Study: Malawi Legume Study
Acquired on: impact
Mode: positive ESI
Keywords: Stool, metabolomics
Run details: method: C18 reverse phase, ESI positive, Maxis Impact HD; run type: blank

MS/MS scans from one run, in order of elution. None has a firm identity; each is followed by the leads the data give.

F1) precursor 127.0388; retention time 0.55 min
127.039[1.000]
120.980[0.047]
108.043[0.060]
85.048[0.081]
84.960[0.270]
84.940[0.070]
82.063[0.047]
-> Best ion formula, uncertain: C6H7O3+. This spectrum alone may not be enough to confirm it.

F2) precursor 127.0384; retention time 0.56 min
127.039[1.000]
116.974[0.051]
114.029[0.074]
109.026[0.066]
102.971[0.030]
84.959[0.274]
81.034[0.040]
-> Reads as inorganic or metal-containing ion. Confidence 0.80.

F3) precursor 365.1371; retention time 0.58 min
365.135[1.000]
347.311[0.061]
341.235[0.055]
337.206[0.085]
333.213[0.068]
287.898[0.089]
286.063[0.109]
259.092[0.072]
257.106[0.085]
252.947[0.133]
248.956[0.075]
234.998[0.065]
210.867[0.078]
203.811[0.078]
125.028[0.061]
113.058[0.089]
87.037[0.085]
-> Composition C20H22NaO5+; not identified further. This ion alone may not settle the call.

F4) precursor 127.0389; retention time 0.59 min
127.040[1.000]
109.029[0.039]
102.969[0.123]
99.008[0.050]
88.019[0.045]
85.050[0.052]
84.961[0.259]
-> Best ion formula, uncertain: C6H7O3+. This scan alone may not settle the call.

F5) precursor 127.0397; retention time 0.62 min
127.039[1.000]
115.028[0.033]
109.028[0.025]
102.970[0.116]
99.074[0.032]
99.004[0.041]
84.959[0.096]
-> Reads as inorganic or metal-containing ion. Confidence 0.80.

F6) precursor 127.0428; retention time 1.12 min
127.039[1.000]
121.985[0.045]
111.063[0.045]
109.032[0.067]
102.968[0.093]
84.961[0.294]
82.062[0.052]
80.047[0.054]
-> Reads as inorganic or metal-containing ion. Confidence 0.80.

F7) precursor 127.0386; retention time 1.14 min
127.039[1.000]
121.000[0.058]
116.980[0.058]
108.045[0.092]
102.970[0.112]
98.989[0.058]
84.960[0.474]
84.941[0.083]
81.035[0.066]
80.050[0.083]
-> Best ion formula, uncertain: C6H7O3+. This scan alone may not settle the call.

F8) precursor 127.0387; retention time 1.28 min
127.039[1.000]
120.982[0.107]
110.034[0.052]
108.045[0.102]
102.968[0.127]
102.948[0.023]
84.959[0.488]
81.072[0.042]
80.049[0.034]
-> Reads as inorganic or metal-containing ion. Confidence 0.80.

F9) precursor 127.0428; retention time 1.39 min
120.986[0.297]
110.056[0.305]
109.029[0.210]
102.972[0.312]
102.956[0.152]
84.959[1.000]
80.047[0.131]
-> Reads as inorganic or metal-containing ion. Confidence 0.80.

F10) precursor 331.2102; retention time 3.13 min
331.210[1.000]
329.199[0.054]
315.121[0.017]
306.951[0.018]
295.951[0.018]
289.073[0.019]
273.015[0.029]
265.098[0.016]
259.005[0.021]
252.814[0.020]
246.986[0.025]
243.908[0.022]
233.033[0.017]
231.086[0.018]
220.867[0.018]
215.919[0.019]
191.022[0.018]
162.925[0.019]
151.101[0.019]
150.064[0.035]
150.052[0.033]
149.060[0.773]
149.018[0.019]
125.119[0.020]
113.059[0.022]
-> Candidate ion formulas, none certain: C17H31O6+ (score 0.13, explains 36%).

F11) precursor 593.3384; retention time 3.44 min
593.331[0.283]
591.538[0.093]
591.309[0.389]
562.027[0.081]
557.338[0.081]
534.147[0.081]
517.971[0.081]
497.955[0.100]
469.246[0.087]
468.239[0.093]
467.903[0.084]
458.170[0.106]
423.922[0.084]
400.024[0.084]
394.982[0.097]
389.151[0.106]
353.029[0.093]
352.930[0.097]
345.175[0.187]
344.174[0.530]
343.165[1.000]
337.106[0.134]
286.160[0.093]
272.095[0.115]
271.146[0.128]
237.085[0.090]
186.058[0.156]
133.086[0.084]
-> Best ion formula, uncertain: C33H45N4O6+. This scan alone may not settle the call. Confidence 0.63.
Chance of each structure for C33H44N4O6 [M+H]+: Urobilinogen, CCC1=C(C)C(Cc2[nH]c(Cc3[nH]c(CC4NC(=O)C(C)=C4CC)c(C)c3CCC(=O)O)c(CCC(=O)O)c2C)NC1=O: 0.30; CCC=C(C)C(Cc1[nH]c(C=C2N=C(CC3NC(=O)C(C)=C3CC)C(C)=C2CCC(=O)O)c(CCC(=O)O)c1C)NC=O: 0.05; CCC1=C(C)C(Cc2[nH]c(Cc3[nH]c(CC4NC(=O)C(CC)=C4C)c(C)c3CCC(=O)O)c(CCC(=O)O)c2C)NC1=O: 0.04; something else: 0.61
Assigned peaks: 237.085 C11H13N2O4+; 271.146 C16H19N2O2+; 286.160 C21H20N+; 337.106 C20H17O5+; 343.165 C19H23N2O4+; 344.174 C22H22N3O+; 389.151 C23H21N2O4+; 468.239 C27H34NO6+; 593.331 C33H45N4O6+ precursor

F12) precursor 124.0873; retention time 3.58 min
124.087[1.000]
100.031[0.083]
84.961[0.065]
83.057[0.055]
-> Best ion formula, uncertain: C6H10N3+. This scan alone may not settle the call.

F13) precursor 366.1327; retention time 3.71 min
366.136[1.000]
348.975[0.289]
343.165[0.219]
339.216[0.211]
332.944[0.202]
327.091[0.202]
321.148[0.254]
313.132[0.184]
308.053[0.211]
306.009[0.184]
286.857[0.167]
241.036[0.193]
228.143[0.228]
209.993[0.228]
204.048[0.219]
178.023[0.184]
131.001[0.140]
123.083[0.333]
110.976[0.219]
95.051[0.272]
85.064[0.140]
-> Best ion formula, uncertain: C19H21NNaO5+. This ion alone may not settle the call.

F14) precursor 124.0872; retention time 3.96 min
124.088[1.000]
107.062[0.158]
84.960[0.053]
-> Best ion formula, uncertain: C6H10N3+. This scan alone may not settle the call.

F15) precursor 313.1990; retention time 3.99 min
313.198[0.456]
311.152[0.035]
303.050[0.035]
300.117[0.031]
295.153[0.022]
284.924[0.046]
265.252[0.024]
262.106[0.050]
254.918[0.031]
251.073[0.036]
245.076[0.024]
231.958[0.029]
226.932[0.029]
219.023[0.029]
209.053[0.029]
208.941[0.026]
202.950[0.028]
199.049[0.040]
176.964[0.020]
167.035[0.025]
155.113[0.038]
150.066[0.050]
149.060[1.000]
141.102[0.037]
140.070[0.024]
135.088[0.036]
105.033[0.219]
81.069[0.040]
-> Best ion formula, uncertain: C17H29O5+. This scan alone may not settle the call. Confidence 0.83.
Chance of each structure for C17H28O5 [M+H]+: Arteether, CCOC1OC2OC3(C)CCC4C(C)CCC(C1C)C24OO3: 0.18; 7-O-methylkoninginin D, CCCCCCC(O)C1CC(OC)C2=C(O1)C(O)CCC2=O: 0.03; something else: 0.79
Assigned peaks: 105.033 C7H5O+; 149.060 C9H9O2+; 313.198 C17H29O5+ precursor

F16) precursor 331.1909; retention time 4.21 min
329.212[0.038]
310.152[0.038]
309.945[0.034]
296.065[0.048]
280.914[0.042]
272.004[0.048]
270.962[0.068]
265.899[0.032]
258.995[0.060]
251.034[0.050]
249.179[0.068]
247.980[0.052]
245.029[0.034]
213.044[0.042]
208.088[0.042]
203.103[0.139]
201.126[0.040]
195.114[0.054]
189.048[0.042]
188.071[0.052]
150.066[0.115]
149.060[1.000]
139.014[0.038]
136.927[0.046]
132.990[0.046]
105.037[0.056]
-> Best ion formula, uncertain: C20H27O4+. Confidence 0.79.
Assigned peaks: 149.060 C9H9O2+

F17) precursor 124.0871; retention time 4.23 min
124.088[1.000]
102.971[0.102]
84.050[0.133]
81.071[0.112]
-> Best ion formula, uncertain: C6H10N3+. This scan alone may not settle the call.

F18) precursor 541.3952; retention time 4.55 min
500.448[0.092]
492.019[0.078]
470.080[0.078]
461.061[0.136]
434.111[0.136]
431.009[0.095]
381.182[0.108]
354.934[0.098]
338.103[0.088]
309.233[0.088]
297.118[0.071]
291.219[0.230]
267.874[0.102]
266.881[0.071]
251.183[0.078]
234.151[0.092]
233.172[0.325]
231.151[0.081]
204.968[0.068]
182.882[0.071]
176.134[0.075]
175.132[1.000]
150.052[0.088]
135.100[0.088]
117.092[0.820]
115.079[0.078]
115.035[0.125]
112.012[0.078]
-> Likely PPG (9), CC(O)COC(C)COC(C)COC(C)COC(C)COC(C)COC(C)COC(C)COC(C)CO (C27H56O10, [M+H]+). Likely class: Organooxygen compounds. Confidence 0.85.
Chance of each structure for C27H56O10 [M+H]+: PPG (9), CC(O)COC(C)COC(C)COC(C)COC(C)COC(C)COC(C)COC(C)COC(C)CO: 0.85; something else: 0.15
Assigned peaks: 117.092 C6H13O2+; 175.132 C9H19O3+; 291.219 C15H31O5+; 297.118 C11H21O9+

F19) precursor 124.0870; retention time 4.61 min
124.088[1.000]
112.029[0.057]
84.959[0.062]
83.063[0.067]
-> Best ion formula, uncertain: C6H10N3+.
